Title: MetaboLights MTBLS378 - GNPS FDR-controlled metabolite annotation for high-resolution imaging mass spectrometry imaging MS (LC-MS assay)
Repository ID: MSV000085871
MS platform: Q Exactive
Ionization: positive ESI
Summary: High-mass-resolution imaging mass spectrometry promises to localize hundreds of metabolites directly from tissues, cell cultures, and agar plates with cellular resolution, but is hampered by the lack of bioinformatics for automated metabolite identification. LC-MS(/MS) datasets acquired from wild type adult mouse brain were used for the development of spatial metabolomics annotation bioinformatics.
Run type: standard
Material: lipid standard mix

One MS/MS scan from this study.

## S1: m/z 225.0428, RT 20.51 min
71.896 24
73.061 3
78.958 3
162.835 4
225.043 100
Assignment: Likely inorganic or metal-containing ion. (p = 0.65)
